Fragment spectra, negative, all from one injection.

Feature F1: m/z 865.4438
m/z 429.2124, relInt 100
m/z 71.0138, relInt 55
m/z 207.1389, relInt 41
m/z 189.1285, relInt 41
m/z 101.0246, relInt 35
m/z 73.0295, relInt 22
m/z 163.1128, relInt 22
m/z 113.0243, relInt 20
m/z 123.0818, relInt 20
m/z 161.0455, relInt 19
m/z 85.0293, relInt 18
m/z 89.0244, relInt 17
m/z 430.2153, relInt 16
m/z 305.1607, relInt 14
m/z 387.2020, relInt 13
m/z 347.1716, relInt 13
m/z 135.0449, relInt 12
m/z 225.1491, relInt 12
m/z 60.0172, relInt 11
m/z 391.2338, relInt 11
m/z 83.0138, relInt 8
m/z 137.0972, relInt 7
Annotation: Fragments with one fitting formula: 137.0972 C9H13O-, 123.0818 C8H11O-, 113.0243 C5H5O3-, 101.0246 C4H5O3-, 89.0244 C3H5O3-, 85.0293 C4H5O2-, 83.0138 C4H3O2-, 73.0295 C3H5O2-, 71.0138 C3H3O2-. No formula scored well. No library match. CE 27.5.

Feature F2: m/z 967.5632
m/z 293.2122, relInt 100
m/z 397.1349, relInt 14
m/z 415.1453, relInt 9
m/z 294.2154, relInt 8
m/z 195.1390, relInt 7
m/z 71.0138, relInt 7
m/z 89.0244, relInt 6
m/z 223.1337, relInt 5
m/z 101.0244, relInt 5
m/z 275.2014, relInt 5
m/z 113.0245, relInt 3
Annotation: Fragments with one fitting formula: 89.0244 C3H5O3-, 71.0138 C3H3O2-. No formula scored well. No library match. CE 27.5.

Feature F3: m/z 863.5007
m/z 209.1183, relInt 100, ion C12H17O3-
m/z 255.2329, relInt 55, ion C16H31O2-
m/z 397.1350, relInt 40
m/z 71.0138, relInt 15, ion C3H3O2-
m/z 227.1287, relInt 14, ion C12H19O4-
m/z 89.0245, relInt 13, ion C3H5O3-
m/z 101.0245, relInt 13, ion C4H5O3-
m/z 415.1461, relInt 8, ion C15H27O13-
m/z 379.1246, relInt 8, ion C15H23O11-
m/z 125.0247, relInt 7, ion C6H5O3-
m/z 113.0244, relInt 6, ion C5H5O3-
m/z 210.1216, relInt 6
m/z 235.0818, relInt 5
m/z 256.2368, relInt 5
m/z 87.0088, relInt 5, ion C3H3O3-
m/z 85.0295, relInt 4, ion C4H5O2-
m/z 83.0503, relInt 4, ion C5H7O-
m/z 179.0555, relInt 4
m/z 161.0458, relInt 4
m/z 398.1383, relInt 4
Annotation: Best ion formula, uncertain: C43H75O17-. CE 27.5.

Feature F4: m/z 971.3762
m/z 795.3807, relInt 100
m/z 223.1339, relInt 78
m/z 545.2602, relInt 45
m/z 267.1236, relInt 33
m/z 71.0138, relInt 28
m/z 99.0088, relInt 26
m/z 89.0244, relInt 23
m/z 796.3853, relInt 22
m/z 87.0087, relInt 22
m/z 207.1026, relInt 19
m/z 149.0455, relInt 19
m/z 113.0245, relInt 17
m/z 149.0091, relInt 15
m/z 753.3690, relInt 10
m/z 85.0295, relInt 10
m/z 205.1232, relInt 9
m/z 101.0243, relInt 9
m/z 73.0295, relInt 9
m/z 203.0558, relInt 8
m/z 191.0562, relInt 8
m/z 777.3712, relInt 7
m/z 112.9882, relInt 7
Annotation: Fragments with one fitting formula: 113.0245 C5H5O3-, 101.0243 C4H5O3-, 99.0088 C4H3O3-, 89.0244 C3H5O3-, 87.0087 C3H3O3-, 85.0295 C4H5O2-, 73.0295 C3H5O2-, 71.0138 C3H3O2-. No formula scored well. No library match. CE 27.5.

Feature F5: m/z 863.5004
m/z 863.5002, relInt 100, ion C43H75O17- (precursor)
m/z 183.1389, relInt 73, ion C11H19O2-
m/z 255.2329, relInt 48, ion C16H31O2-
m/z 71.0139, relInt 23, ion C3H3O2-
m/z 89.0244, relInt 16, ion C3H5O3-
m/z 397.1352, relInt 14, ion C15H25O12-
m/z 101.0244, relInt 13, ion C4H5O3-
m/z 113.0243, relInt 9, ion C5H5O3-
m/z 227.1291, relInt 8, ion C12H19O4-
m/z 165.1286, relInt 6, ion C11H17O-
m/z 85.0294, relInt 5, ion C4H5O2-
m/z 125.0244, relInt 5, ion C6H5O3-
m/z 87.0085, relInt 5, ion C3H3O3-
m/z 256.2358, relInt 4
m/z 209.1175, relInt 4
m/z 221.0663, relInt 4, ion C8H13O7-
m/z 73.0295, relInt 3, ion C3H5O2-
m/z 119.0349, relInt 3, ion C4H7O4-
m/z 184.1422, relInt 3
m/z 161.0457, relInt 3, ion C6H9O5-
m/z 179.0561, relInt 3
m/z 415.1447, relInt 2
Annotation: Ion C43H75O17-, likely [M-H]- of C43H76O17; structure open. CE 27.5.

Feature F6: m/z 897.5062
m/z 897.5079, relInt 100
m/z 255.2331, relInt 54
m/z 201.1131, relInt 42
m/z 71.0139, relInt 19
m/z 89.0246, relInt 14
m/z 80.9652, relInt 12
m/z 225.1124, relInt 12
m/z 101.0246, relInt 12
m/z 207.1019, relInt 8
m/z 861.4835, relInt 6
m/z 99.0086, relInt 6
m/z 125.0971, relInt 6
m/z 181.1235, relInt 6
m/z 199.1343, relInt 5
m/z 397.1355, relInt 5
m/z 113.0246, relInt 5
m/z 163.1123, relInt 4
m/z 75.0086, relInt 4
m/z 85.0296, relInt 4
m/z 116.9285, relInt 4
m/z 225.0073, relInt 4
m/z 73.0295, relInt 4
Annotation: Fragments with one fitting formula: 125.0971 C8H13O-, 113.0246 C5H5O3-, 101.0246 C4H5O3-, 99.0086 C4H3O3-, 89.0246 C3H5O3-, 85.0296 C4H5O2-, 75.0086 C2H3O3-, 73.0295 C3H5O2-, 71.0139 C3H3O2-. No formula scored well. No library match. CE 27.5.

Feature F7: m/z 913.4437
m/z 783.4534, relInt 100, ion C41H67O14-
m/z 723.4327, relInt 99, ion C39H63O12-
m/z 71.0138, relInt 67, ion C3H3O2-
m/z 765.4435, relInt 43, ion C41H65O13-
m/z 113.0244, relInt 40, ion C5H5O3-
m/z 741.4427, relInt 39
m/z 101.0244, relInt 38, ion C4H5O3-
m/z 705.4244, relInt 35, ion C39H61O11-
m/z 85.0296, relInt 30, ion C4H5O2-
m/z 784.4548, relInt 27
m/z 724.4335, relInt 22
m/z 825.4665, relInt 21, ion C43H69O15-
m/z 89.0246, relInt 20, ion C3H5O3-
m/z 73.0295, relInt 17, ion C3H5O2-
m/z 125.0246, relInt 14, ion C6H5O3-
m/z 87.0088, relInt 12, ion C3H3O3-
m/z 83.0139, relInt 11, ion C4H3O2-
m/z 99.0089, relInt 10, ion C4H3O3-
m/z 133.0294, relInt 10, ion C8H5O2-
m/z 143.0349, relInt 9, ion C6H7O4-
m/z 135.0449, relInt 9, ion C8H7O2-
m/z 95.0139, relInt 9, ion C5H3O2-
Annotation: Best ion formula, uncertain: C45H69O19-. CE 27.5.

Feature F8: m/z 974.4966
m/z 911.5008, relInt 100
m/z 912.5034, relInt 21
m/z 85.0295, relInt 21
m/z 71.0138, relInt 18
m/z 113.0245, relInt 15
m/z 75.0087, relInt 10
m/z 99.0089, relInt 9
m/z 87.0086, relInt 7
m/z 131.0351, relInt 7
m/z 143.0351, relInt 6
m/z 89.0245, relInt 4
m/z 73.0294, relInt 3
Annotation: Best ion formula, uncertain: C47H76NO20-. CE 27.5.

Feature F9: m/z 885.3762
m/z 753.3699, relInt 100
m/z 223.1338, relInt 56, ion C13H19O3-
m/z 503.2496, relInt 31
m/z 71.0138, relInt 23, ion C3H3O2-
m/z 113.0245, relInt 23, ion C5H5O3-
m/z 89.0244, relInt 22, ion C3H5O3-
m/z 754.3732, relInt 22
m/z 267.1236, relInt 21, ion C14H19O5-
m/z 99.0088, relInt 20, ion C4H3O3-
m/z 87.0088, relInt 19, ion C3H3O3-
m/z 207.1027, relInt 14, ion C12H15O3-
m/z 149.0092, relInt 14, ion C4H5O6-
m/z 149.0454, relInt 14, ion C5H9O5-
m/z 85.0295, relInt 13, ion C4H5O2-
m/z 101.0245, relInt 9, ion C4H5O3-
m/z 885.3807, relInt 9, ion C42H61O20- (precursor)
m/z 161.0457, relInt 9, ion C6H9O5-
m/z 73.0295, relInt 7, ion C3H5O2-
m/z 135.0453, relInt 7, ion C8H7O2-
m/z 112.9882, relInt 6, ion C4HO4-
m/z 205.1233, relInt 6, ion C13H17O2-
m/z 191.0564, relInt 6, ion C7H11O6-
Annotation: Best ion formula, uncertain: C42H61O20-. CE 27.5.

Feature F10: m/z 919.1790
m/z 743.1829, relInt 100, ion C35H35O18-
m/z 149.0091, relInt 42, ion C4H5O6-
m/z 434.0640, relInt 29
m/z 87.0088, relInt 24, ion C3H3O3-
m/z 744.1871, relInt 23
m/z 416.0532, relInt 15
m/z 725.1712, relInt 14
m/z 435.0697, relInt 12
m/z 72.9930, relInt 11, ion C2HO3-
m/z 267.0294, relInt 10
m/z 269.0455, relInt 8, ion C15H9O5-
m/z 285.0391, relInt 7
m/z 241.0498, relInt 7
m/z 417.0602, relInt 6
m/z 223.0401, relInt 6
m/z 327.0880, relInt 6, ion C18H15O6-
m/z 103.0038, relInt 4
m/z 135.0453, relInt 4
m/z 239.0347, relInt 4
m/z 255.0295, relInt 4
m/z 769.1596, relInt 4
m/z 161.0244, relInt 4
Annotation: Best ion formula, uncertain: C40H39O25-. CE 27.5.

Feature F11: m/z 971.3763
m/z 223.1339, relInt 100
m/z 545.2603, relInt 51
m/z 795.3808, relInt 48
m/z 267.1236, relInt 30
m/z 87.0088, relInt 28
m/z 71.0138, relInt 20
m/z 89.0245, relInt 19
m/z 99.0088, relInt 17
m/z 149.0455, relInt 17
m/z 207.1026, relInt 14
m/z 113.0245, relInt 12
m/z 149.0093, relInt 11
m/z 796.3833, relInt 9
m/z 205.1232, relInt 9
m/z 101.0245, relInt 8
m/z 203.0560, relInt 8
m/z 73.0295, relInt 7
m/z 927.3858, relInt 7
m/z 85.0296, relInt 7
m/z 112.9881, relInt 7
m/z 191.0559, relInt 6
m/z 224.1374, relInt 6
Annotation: Fragments with one fitting formula: 113.0245 C5H5O3-, 101.0245 C4H5O3-, 99.0088 C4H3O3-, 89.0245 C3H5O3-, 87.0088 C3H3O3-, 85.0296 C4H5O2-, 73.0295 C3H5O2-, 71.0138 C3H3O2-. No formula scored well. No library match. CE 27.5.

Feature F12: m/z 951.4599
m/z 761.4476, relInt 100
m/z 71.0138, relInt 79, ion C3H3O2-
m/z 821.4687, relInt 78
m/z 743.4379, relInt 71, ion C42H63O11-
m/z 803.4609, relInt 56, ion C44H67O13-
m/z 101.0244, relInt 41, ion C4H5O3-
m/z 113.0246, relInt 38, ion C5H5O3-
m/z 779.4570, relInt 36
m/z 85.0295, relInt 36, ion C4H5O2-
m/z 125.0248, relInt 26, ion C6H5O3-
m/z 73.0295, relInt 23, ion C3H5O2-
m/z 822.4703, relInt 19
m/z 762.4528, relInt 18
m/z 89.0246, relInt 18, ion C3H5O3-
m/z 863.4842, relInt 17, ion C46H71O15-
m/z 112.9879, relInt 16, ion C4HO4-
m/z 83.0139, relInt 16, ion C4H3O2-
m/z 87.0087, relInt 14, ion C3H3O3-
m/z 804.4617, relInt 12
m/z 135.0448, relInt 11, ion C8H7O2-
m/z 99.0087, relInt 10, ion C4H3O3-
m/z 359.2798, relInt 9
Annotation: Best ion formula, uncertain: C48H71O19-. CE 27.5.

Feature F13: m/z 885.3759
m/z 753.3697, relInt 100
m/z 223.1339, relInt 50, ion C13H19O3-
m/z 503.2500, relInt 30, ion C24H39O11-
m/z 71.0138, relInt 26, ion C3H3O2-
m/z 754.3722, relInt 23
m/z 113.0245, relInt 23, ion C5H5O3-
m/z 99.0089, relInt 23, ion C4H3O3-
m/z 89.0244, relInt 22, ion C3H5O3-
m/z 267.1235, relInt 21, ion C14H19O5-
m/z 87.0088, relInt 16, ion C3H3O3-
m/z 149.0092, relInt 14, ion C4H5O6-
m/z 101.0244, relInt 13, ion C4H5O3-
m/z 149.0455, relInt 13, ion C5H9O5-
m/z 207.1026, relInt 12, ion C12H15O3-
m/z 85.0295, relInt 12, ion C4H5O2-
m/z 885.3799, relInt 11, ion C42H61O20- (precursor)
m/z 73.0295, relInt 8, ion C3H5O2-
m/z 135.0454, relInt 7, ion C8H7O2-
m/z 205.1233, relInt 6, ion C13H17O2-
m/z 161.0459, relInt 6, ion C6H9O5-
m/z 112.9881, relInt 6, ion C4HO4-
m/z 191.0560, relInt 6, ion C7H11O6-
Annotation: Best ion formula, uncertain: C42H61O20-. CE 27.5.

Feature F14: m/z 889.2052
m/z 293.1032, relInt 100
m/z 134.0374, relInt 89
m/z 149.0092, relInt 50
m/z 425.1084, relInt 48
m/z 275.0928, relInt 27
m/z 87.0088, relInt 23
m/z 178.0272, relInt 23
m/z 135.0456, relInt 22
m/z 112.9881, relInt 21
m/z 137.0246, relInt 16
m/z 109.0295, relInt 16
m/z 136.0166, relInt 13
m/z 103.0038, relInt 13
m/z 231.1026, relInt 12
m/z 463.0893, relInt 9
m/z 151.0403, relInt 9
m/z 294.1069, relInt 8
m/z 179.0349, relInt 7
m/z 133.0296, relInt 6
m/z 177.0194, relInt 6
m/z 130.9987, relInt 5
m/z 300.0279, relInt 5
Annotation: Fragments with one fitting formula: 109.0295 C6H5O2-, 103.0038 C3H3O4-, 87.0088 C3H3O3-. No formula scored well. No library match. CE 27.5.

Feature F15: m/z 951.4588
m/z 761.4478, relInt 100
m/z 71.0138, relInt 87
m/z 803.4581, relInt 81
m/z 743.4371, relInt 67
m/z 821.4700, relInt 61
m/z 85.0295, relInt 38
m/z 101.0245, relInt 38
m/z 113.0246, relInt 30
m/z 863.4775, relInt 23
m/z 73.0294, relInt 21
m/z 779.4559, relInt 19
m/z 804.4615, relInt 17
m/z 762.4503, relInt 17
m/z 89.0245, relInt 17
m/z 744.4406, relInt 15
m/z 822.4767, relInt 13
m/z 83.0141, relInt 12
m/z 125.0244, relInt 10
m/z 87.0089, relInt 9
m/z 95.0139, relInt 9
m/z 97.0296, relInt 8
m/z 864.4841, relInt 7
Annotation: Best ion formula, uncertain: C48H71O19-. CE 27.5.

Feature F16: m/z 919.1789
m/z 237.0767, relInt 100, ion C12H13O5-
m/z 505.0988, relInt 99, ion C23H21O13-
m/z 167.0349, relInt 76, ion C8H7O4-
m/z 300.0274, relInt 67, ion C15H8O7-•
m/z 369.0819, relInt 34
m/z 271.0248, relInt 29
m/z 103.0037, relInt 25, ion C3H3O4-
m/z 301.0345, relInt 24
m/z 168.0383, relInt 20
m/z 123.0453, relInt 20, ion C7H7O2-
m/z 130.9987, relInt 19, ion C4H3O5-
m/z 87.0088, relInt 19, ion C3H3O3-
m/z 108.0217, relInt 14, ion C6H4O2-•
m/z 152.0115, relInt 14, ion C7H4O4-•
m/z 255.0296, relInt 12
m/z 506.1011, relInt 12
m/z 712.2892, relInt 6
m/z 238.0800, relInt 6
m/z 133.0661, relInt 6, ion C9H9O-
m/z 713.2936, relInt 6
m/z 151.0037, relInt 5
m/z 91.0188, relInt 5
Annotation: Ion C40H39O25-, likely [M+HCOO]- of C39H38O23; structure open. CE 27.5.

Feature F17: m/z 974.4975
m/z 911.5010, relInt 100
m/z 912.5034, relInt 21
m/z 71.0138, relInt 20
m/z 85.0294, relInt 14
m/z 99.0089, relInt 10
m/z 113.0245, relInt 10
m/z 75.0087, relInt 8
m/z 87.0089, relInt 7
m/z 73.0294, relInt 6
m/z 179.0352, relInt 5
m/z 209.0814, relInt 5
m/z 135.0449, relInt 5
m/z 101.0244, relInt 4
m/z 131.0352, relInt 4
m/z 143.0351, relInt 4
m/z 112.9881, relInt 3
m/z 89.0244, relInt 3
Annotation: Best ion formula, uncertain: C47H76NO20-. CE 27.5.

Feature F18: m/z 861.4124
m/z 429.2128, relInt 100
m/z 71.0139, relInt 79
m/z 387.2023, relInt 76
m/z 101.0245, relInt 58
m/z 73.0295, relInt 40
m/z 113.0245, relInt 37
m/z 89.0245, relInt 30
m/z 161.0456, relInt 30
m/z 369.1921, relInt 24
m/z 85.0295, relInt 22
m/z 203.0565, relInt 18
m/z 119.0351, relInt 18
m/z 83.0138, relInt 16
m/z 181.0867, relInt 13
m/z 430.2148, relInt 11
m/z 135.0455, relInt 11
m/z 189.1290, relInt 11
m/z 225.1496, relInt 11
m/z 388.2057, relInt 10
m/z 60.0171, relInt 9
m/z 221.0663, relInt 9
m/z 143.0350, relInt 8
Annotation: Fragments with one fitting formula: 119.0351 C4H7O4-, 113.0245 C5H5O3-, 101.0245 C4H5O3-, 89.0245 C3H5O3-, 85.0295 C4H5O2-, 83.0138 C4H3O2-, 73.0295 C3H5O2-, 71.0139 C3H3O2-. No formula scored well. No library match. CE 27.5.

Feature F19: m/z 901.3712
m/z 769.3648, relInt 100
m/z 223.1338, relInt 49, ion C13H19O3-
m/z 519.2451, relInt 33, ion C24H39O12-
m/z 770.3692, relInt 24
m/z 87.0088, relInt 19, ion C3H3O3-
m/z 267.1237, relInt 17, ion C14H19O5-
m/z 71.0138, relInt 16, ion C3H3O2-
m/z 113.0245, relInt 14, ion C5H5O3-
m/z 501.2350, relInt 13, ion C24H37O11-
m/z 149.0092, relInt 12, ion C4H5O6-
m/z 89.0246, relInt 12, ion C3H5O3-
m/z 901.3698, relInt 11, ion C42H61O21- (precursor)
m/z 85.0294, relInt 10, ion C4H5O2-
m/z 207.1028, relInt 10, ion C12H15O3-
m/z 163.1127, relInt 9, ion C11H15O-
m/z 99.0089, relInt 8, ion C4H3O3-
m/z 101.0245, relInt 7, ion C4H5O3-
m/z 205.1230, relInt 6, ion C13H17O2-
m/z 123.0816, relInt 6, ion C8H11O-
m/z 561.2570, relInt 5, ion C26H41O13-
m/z 751.3534, relInt 5
m/z 83.0503, relInt 5, ion C5H7O-
Annotation: Best ion formula, uncertain: C42H61O21-. CE 27.5.

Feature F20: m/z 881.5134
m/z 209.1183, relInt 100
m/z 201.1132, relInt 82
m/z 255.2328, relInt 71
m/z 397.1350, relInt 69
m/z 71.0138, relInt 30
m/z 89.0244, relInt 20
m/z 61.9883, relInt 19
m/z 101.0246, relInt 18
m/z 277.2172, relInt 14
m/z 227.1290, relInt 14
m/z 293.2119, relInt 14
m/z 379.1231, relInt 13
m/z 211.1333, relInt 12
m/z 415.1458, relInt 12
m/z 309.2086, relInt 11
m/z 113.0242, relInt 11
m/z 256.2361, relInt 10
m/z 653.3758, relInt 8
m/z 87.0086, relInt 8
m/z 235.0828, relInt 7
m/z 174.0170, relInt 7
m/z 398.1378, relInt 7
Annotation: Fragments with one fitting formula: 101.0246 C4H5O3-, 89.0244 C3H5O3-, 87.0086 C3H3O3-, 71.0138 C3H3O2-. No formula scored well. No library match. CE 27.5.

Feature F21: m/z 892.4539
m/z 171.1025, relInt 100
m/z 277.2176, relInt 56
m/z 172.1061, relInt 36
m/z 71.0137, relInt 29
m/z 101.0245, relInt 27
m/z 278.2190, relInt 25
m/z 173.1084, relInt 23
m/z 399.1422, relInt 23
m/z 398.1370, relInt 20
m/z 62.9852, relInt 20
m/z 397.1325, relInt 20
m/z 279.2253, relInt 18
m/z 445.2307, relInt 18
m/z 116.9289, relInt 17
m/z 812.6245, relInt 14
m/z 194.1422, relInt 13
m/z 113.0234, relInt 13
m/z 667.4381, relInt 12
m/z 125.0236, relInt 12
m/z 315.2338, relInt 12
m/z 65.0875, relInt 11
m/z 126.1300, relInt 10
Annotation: Fragments with one fitting formula: 173.1084 C11H13N2-, 101.0245 C4H5O3-, 71.0137 C3H3O2-. No formula scored well. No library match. CE 27.5.

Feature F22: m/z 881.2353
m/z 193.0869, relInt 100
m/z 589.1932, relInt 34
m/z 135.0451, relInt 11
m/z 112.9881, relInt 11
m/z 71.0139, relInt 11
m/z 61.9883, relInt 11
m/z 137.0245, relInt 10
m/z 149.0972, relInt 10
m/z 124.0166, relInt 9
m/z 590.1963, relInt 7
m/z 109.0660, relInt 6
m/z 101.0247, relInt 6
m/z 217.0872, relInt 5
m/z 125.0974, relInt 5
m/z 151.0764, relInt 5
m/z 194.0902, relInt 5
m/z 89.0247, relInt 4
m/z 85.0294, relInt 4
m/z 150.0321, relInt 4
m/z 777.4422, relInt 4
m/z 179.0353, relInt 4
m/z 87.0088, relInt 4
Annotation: Fragments with one fitting formula: 149.0972 C10H13O-, 137.0245 C7H5O3-, 125.0974 C8H13O-, 109.0660 C7H9O-, 101.0247 C4H5O3-, 71.0139 C3H3O2-. No formula scored well. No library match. CE 27.5.

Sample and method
Study organism: Pterocarpus macrocarpus
Instrument: Q Exactive
Project: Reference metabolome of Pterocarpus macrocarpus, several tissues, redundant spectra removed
